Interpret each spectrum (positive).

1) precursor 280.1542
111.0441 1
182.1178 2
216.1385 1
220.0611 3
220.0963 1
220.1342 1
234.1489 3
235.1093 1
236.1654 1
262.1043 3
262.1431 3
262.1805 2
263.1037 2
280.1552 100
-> Ion formula C15H22NO4+; adduct and structure open. RT = 117 s.
Peak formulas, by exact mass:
- 111.0441 C6H7O2+
- 182.1178 C10H16NO2+ (loss of C5H6O2)
- 216.1385 C14H18NO+ (loss of CH2O2 + H2O)
- 220.0963 C12H14NO3+ (loss of C3H8O)
- 220.1342 C13H18NO2+ (loss of C2H4O2)
- 234.1489 C14H20NO2+ (loss of CH2O2)
- 236.1654 C14H22NO2+ (loss of CO2)
- 262.1431 C15H20NO3+ (loss of H2O)
- 280.1552 precursor

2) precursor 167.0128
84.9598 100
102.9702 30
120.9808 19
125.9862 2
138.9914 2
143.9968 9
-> Likely inorganic or metal-containing ion. RT = 118 s

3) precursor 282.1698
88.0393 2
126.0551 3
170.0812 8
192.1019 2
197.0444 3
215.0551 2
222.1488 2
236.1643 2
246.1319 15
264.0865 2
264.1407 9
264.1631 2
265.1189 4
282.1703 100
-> Tentative composition C15H24NO4+. RT = 119 s

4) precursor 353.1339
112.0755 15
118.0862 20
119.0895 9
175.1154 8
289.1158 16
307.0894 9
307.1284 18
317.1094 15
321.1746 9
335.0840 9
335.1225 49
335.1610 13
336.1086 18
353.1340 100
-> Tentative composition C16H21N2O7+. This scan alone may not settle the call. RT = 122 s.
Peak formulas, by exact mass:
- 112.0755 C6H10NO+
- 118.0862 C5H12NO2+
- 289.1158 C12H19NO7+•
- 307.1284 C15H19N2O5+ (loss of CH2O2)
- 336.1086 C16H18NO7+ (loss of NH3)
- 353.1340 precursor

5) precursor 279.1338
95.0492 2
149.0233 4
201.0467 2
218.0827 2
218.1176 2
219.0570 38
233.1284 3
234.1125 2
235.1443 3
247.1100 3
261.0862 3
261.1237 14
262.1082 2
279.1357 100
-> Neutral losses: H2O to 261.1237. Fragments with one fitting formula: 95.0492 C6H7O+. RT = 123 s

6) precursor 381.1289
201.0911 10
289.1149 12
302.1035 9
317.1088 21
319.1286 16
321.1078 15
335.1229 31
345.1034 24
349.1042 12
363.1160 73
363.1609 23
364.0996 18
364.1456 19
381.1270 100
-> Tentative composition C17H21N2O8+. This scan alone may not settle the call. RT = 127 s

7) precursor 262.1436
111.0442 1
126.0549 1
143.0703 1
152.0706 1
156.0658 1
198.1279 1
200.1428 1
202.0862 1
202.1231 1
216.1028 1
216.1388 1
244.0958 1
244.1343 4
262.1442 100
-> C15H20NO3+; most likely C15H19NO3 as [M+H]+. No structure assigned. RT = 130 s.
Ranked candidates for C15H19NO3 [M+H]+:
- 0.32 O=C1C=C2C(CCN3C(=O)CC4CCCCC243)CO1
- 0.09 CC1=C2CC34OC3(C)CC3NC34C(C)CC2OC1=O
- 0.59 something else
Peak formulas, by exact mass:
- 111.0442 C6H7O2+
- 126.0549 C6H8NO2+
- 143.0703 C7H11O3+
- 152.0706 C8H10NO2+
- 156.0658 C7H10NO3+
- 198.1279 C14H16N+ (loss of CH2O2 + H2O)
- 200.1428 C14H18N+ (loss of CH2O3)
- 202.0862 C12H12NO2+ (loss of C3H8O)
- 202.1231 C13H16NO+ (loss of C2H4O2)
- 216.1028 C13H14NO2+ (loss of C2H6O)
- 216.1388 C14H18NO+ (loss of CH2O2)
- 262.1442 precursor

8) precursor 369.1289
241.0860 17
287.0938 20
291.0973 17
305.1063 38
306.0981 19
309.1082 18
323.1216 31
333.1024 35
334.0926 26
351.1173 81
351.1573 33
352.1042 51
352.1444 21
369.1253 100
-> Ion formula C16H21N2O8+; adduct and structure open. This scan alone may not settle the call. RT = 131 s

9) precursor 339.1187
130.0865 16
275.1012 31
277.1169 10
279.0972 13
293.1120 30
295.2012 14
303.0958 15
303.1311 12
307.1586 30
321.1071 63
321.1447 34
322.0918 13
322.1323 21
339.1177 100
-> Tentative composition C15H19N2O7+. RT = 132 s.
Peak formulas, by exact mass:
- 130.0865 C6H12NO2+
- 279.0972 C13H15N2O5+ (loss of C2H4O2)
- 321.1071 C15H17N2O6+ (loss of H2O)
- 322.0918 C15H16NO7+ (loss of NH3)
- 339.1177 precursor

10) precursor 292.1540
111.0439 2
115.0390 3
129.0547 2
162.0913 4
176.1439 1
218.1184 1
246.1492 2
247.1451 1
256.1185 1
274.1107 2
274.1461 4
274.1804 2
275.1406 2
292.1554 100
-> C16H22NO4+; most likely C16H21NO4 as [M+H]+. No structure assigned. RT = 135 s.
Ranked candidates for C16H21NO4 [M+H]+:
- 0.13 4-cyano-4-(3,4-dimethoxyphenyl)-5-methylhexanoic acid, COc1ccc(C(C#N)(CCC(=O)O)C(C)C)cc1OC
- 0.03 CC1(C(=O)O)CCC(C(=O)Nc2ccccc2O)C1(C)C
- 0.84 something else
Peak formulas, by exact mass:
- 111.0439 C6H7O2+
- 115.0390 C5H7O3+
- 129.0547 C6H9O3+
- 162.0913 C10H12NO+
- 176.1439 C12H18N+
- 218.1184 C13H16NO2+ (loss of C3H6O2)
- 246.1492 C15H20NO2+ (loss of CH2O2)
- 292.1554 precursor

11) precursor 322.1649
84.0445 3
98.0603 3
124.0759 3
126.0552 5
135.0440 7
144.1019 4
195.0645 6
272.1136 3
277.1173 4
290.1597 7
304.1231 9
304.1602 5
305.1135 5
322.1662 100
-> C17H24NO5+; most likely C17H23NO5 as [M+H]+. No structure assigned. This scan alone may not settle the call. RT = 135 s.
Peak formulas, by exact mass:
- 84.0445 C4H6NO+
- 98.0603 C5H8NO+
- 124.0759 C7H10NO+
- 126.0552 C6H8NO2+
- 135.0440 C8H7O2+
- 144.1019 C7H14NO2+
- 195.0645 C10H11O4+
- 322.1662 precursor

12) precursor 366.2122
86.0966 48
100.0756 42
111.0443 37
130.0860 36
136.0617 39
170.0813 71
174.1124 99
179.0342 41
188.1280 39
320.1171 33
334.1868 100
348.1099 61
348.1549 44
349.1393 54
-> C16H32NO8+; most likely C16H31NO8 as [M+H]+. No structure assigned. This scan alone may not settle the call. RT = 136 s.
Peak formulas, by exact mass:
- 86.0966 C5H12N+
- 100.0756 C5H10NO+
- 111.0443 C6H7O2+
- 130.0860 C6H12NO2+
- 170.0813 C8H12NO3+
- 174.1124 C8H16NO3+
- 179.0342 C9H7O4+
- 188.1280 C9H18NO3+
- 334.1868 C15H28NO7+ (loss of CH4O)

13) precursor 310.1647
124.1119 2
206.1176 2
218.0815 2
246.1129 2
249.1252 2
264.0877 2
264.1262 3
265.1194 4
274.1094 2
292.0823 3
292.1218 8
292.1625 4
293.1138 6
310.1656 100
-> Ion formula C16H24NO5+; adduct and structure open. This ion alone may not settle the call. RT = 136 s

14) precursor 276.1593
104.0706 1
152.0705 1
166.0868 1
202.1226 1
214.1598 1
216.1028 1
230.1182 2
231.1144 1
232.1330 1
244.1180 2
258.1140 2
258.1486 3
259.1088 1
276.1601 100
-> C16H22NO3+; most likely C16H21NO3 as [M+H]+. No structure assigned. RT = 141 s.
Ranked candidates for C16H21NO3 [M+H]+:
- 0.20 Annotine, CC12CC34C5CCCN3CC=CC4(O)C1CC5OC2=O
- 0.80 something else
Peak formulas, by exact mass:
- 104.0706 C4H10NO2+
- 152.0705 C8H10NO2+
- 166.0868 C9H12NO2+
- 202.1226 C13H16NO+ (loss of C3H6O2)
- 214.1598 C15H20N+ (loss of CH2O3)
- 216.1028 C13H14NO2+ (loss of C3H8O)
- 230.1182 C14H16NO2+ (loss of C2H6O)
- 232.1330 C14H18NO2+ (loss of C2H4O)
- 258.1486 C16H20NO2+ (loss of H2O)
- 276.1601 precursor

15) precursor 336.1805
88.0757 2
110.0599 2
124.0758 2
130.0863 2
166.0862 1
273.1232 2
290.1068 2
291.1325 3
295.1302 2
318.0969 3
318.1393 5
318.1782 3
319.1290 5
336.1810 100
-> Tentative composition C18H26NO5+. RT = 142 s

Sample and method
Source given for the study: environmental samples
Acquired on: Q Exactive
Extract: solid phase extraction (PPL), methanol
Method: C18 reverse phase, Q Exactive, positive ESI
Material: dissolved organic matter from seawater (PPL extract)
Project: Lab ETNP 2017 and 2018
